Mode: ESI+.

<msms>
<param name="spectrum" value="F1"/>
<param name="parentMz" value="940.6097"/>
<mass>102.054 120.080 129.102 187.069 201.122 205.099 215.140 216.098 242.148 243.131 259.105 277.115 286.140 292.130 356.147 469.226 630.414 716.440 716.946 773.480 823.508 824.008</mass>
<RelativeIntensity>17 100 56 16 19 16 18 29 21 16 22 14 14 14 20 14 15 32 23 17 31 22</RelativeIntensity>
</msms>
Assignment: A weak lead: LPE O-18:3, C23H44NO6P, [2M+NH4]+. This ion alone may not settle the call. Estimated probability 0.62. Retention time: 6.7 min.
Fragment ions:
- 823.508 C44H77N2O8P2+
- 773.480 C36H75N2O11P2+
- 243.131 C11H19N2O4+
- 242.148 C11H20N3O3+
- 201.122 C9H17N2O3+
- 129.102 C6H13N2O+
- 120.080 C8H10N+
- 102.054 C4H8NO2+

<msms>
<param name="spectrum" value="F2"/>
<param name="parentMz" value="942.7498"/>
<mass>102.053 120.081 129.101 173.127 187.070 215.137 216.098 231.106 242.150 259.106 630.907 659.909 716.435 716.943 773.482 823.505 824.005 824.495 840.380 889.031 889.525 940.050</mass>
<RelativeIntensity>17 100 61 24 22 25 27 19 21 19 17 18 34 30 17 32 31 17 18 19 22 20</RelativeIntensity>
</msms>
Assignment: Best ion formula, uncertain: C61H100NO6+. Much of the strong signal is not assigned to this ion. Retention time: 6.8 min.

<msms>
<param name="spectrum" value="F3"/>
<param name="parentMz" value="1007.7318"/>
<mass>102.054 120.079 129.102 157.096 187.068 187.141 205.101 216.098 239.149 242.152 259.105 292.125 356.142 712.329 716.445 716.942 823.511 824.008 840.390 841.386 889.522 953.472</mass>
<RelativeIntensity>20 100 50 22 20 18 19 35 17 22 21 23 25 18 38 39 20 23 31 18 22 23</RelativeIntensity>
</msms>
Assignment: By mass alone: 102.054 C4H8NO2+. Retention time: 6.8 min.

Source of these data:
Organism: Homo sapiens
Acquired on: maXis
Study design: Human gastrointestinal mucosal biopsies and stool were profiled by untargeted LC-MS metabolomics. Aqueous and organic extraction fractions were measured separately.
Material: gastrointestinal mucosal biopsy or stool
Method: aqueous extract, maXis
Project: Human dataset
Keywords: Human, Gastrointestinal tract
Repository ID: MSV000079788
